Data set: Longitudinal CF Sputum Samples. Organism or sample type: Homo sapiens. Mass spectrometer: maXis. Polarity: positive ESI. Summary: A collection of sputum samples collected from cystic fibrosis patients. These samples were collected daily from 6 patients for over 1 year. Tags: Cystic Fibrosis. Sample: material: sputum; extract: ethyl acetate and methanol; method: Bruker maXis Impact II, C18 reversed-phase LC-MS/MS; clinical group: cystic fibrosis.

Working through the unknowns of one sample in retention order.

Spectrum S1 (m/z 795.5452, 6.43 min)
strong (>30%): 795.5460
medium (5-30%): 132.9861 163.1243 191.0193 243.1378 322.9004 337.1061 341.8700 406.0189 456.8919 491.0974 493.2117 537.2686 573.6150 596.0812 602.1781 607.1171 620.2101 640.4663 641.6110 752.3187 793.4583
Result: Ion formula C39H80NaO14+; adduct and structure open. This ion alone may not settle the call.

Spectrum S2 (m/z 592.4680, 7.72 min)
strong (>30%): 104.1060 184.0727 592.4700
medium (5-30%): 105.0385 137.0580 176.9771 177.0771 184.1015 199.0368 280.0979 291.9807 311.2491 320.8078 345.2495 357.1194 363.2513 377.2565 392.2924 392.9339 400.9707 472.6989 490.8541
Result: Ion formula probably C32H67NO6P+.

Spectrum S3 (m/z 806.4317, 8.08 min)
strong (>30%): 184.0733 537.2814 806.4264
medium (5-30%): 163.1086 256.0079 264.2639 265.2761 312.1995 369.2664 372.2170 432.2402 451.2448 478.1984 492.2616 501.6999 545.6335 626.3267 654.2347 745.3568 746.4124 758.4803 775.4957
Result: Precursor loses C2H4O2 to 746.4124.

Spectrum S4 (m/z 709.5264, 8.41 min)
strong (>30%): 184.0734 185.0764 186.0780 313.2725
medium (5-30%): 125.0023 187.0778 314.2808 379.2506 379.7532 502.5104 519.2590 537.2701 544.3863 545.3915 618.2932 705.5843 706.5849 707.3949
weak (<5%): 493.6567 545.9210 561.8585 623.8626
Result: Tentatively the lipid SM 35:5;O2 (C40H73N2O6P, [M+H]+).
Annotated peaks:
184.0734 C5H15NO4P+
313.2725 C19H37O3+

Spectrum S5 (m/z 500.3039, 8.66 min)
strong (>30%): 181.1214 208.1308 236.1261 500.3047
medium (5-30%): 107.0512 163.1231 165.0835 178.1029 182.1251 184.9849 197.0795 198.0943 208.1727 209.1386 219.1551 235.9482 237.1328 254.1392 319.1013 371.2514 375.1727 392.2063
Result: No confident match or formula.

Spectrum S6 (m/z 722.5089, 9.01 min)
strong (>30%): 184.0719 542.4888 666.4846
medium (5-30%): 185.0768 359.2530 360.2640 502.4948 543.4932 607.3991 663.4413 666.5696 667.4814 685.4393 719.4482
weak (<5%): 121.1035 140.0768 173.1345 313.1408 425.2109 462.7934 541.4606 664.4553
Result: Ion formula probably C41H73NO7P+. Likely class: Glycerophospholipids.
Annotated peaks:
184.0719 C5H15NO4P+
360.2640 C19H39NO3P+
425.2109 C22H34O6P+
502.4948 C34H64NO+
541.4606 C36H61O3+
663.4413 C38H64O7P+ loss of C3H9N
666.4846 C38H69NO6P+ loss of C3H4O

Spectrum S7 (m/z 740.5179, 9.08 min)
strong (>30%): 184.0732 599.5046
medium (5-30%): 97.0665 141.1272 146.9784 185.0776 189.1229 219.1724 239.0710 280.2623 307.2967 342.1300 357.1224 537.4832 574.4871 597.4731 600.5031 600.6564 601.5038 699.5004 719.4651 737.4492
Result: Ion formula probably C41H75NO8P+.
Annotated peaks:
141.1272 C9H17O+
184.0732 C5H15NO4P+
219.1724 C15H23O+
239.0710 C15H11O3+
280.2623 C18H34NO+
307.2967 C21H39O+
357.1224 C20H22O4P+
537.4832 C34H65O4+
599.5046 C39H67O4+
699.5004 C39H72O8P+ loss of C2H3N

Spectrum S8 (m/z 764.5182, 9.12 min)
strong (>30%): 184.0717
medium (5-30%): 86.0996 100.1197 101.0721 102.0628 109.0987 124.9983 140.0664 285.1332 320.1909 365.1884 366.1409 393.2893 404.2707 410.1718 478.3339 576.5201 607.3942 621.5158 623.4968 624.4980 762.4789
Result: Ion formula probably C43H75NO8P+.
Annotated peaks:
124.9983 C2H6O4P+
184.0717 C5H15NO4P+

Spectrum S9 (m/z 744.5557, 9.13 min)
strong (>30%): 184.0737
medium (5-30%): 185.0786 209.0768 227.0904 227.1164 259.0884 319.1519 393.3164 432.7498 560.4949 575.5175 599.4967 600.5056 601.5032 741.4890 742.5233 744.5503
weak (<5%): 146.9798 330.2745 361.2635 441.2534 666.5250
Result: Ion formula probably C41H79NO8P+.
Annotated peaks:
227.0904 C11H15O5+
575.5175 C34H72O4P+
600.5056 C35H71NO4P+
744.5503 precursor

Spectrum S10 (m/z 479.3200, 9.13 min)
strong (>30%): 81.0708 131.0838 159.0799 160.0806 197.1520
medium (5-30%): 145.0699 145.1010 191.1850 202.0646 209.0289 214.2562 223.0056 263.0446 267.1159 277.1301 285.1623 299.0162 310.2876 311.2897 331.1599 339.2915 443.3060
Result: Low-mass fragments fit 145.1010 C11H13+, 81.0708 C6H9+.

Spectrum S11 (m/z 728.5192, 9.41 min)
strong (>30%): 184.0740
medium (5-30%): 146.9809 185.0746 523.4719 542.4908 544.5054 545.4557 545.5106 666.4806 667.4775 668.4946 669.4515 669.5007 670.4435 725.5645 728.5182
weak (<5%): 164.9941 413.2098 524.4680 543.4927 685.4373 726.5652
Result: Ion formula probably C38H76NNaO8P+.
Annotated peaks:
146.9809 C2H5NaO4P+
545.5106 C33H69O5+
668.4946 C36H72NNaO6P+ loss of C2H4O2
670.4435 C34H66NNaO8P+ loss of C4H10
728.5182 precursor

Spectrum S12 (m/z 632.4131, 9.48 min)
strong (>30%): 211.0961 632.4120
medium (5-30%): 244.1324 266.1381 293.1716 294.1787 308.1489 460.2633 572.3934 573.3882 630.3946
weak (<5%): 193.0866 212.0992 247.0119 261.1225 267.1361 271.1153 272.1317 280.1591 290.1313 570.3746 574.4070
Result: Precursor loses C2H4O2 to 572.3934.

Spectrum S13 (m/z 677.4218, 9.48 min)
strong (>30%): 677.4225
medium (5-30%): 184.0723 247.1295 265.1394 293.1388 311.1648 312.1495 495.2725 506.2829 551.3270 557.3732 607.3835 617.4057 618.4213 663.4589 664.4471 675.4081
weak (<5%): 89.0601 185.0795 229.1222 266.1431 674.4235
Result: Low-mass fragments fit 89.0601 C4H9O2+. Commonly read as 89.0601 (polyethylene glycol unit), though other structures fit.

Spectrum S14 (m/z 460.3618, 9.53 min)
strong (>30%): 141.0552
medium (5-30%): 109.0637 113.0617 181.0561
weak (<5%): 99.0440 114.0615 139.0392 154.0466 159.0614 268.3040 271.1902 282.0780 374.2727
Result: Ion formula probably C25H50NO6+.
Annotated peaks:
109.0637 C7H9O+
141.0552 C7H9O3+

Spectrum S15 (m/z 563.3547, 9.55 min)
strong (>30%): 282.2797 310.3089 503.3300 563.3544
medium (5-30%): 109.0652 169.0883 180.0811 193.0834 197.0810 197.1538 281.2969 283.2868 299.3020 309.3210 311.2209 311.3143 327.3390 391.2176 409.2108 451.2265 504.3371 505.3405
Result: Precursor loses C2H4O2 to 503.3300.
